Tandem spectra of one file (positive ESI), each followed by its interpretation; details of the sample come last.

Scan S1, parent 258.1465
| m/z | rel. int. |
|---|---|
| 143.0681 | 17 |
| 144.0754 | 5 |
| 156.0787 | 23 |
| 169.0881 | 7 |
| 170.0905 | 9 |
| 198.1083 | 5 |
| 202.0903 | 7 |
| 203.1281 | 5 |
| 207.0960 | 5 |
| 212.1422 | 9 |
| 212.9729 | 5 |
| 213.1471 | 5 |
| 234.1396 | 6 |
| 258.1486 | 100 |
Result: The ion is C16H20NO2+. This scan alone may not settle the call. tR 250 s.

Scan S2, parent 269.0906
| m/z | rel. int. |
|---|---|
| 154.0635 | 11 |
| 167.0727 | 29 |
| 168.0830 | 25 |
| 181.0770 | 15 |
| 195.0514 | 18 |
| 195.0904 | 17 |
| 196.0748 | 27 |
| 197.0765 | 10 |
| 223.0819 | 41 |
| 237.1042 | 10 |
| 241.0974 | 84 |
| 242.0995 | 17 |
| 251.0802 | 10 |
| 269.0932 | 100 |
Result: Best ion formula, uncertain: C15H13N2O3+. tR 205 s.
Peak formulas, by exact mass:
154.0635 C11H8N+
167.0727 C12H9N+•
195.0904 C13H11N2+
196.0748 C13H10NO+
241.0974 C14H13N2O2+
251.0802 C15H11N2O2+
269.0932 C15H13N2O3+ (precursor)

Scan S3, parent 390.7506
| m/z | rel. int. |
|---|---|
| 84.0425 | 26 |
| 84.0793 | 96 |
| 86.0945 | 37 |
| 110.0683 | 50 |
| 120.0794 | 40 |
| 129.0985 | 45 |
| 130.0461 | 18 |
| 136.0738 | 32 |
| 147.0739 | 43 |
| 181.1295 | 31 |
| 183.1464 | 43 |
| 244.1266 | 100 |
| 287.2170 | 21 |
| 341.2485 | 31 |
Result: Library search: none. Formula: undetermined. Small ions: 84.0793 C5H10N+. Often a marker: 84.0793 (lysine or pipecolate immonium); isomers are possible. tR 142 s.

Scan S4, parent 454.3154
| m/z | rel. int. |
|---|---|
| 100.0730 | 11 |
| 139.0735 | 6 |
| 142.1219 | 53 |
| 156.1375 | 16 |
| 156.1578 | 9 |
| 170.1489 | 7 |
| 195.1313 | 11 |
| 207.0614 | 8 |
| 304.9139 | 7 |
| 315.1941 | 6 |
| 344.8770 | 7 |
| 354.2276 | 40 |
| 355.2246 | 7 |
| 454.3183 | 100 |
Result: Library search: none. Formula: undetermined. tR 259 s.

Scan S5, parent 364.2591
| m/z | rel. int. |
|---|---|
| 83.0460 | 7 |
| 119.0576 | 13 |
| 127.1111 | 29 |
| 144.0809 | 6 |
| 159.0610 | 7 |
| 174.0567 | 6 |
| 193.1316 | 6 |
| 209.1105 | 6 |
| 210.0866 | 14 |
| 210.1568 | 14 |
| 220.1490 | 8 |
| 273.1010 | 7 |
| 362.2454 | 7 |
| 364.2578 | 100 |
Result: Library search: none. Formula: undetermined. Small ions: 144.0809 C10H10N+. tR 186 s.

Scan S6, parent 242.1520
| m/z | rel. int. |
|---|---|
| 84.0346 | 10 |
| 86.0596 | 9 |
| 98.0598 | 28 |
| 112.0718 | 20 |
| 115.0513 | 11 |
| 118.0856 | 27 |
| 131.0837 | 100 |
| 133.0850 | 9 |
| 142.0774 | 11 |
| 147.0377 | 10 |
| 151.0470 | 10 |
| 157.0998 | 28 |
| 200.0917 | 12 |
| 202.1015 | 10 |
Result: Best ion formula, uncertain: C16H20NO+. This scan alone may not settle the call. Some main peaks are unassigned, so the spectrum may be mixed. tR 208 s.

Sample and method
Organism listed for the study: Homo sapiens
Acquired on: maXis
Preparation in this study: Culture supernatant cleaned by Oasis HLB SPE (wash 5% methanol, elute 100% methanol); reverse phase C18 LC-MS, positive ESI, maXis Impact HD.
Material: culture supernatant
Setting: anaerobic
Medium: reinforced clostridial medium
Extract: SPE, 100% methanol elution
Method: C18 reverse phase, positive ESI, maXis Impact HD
Dataset: HMP cultures full set
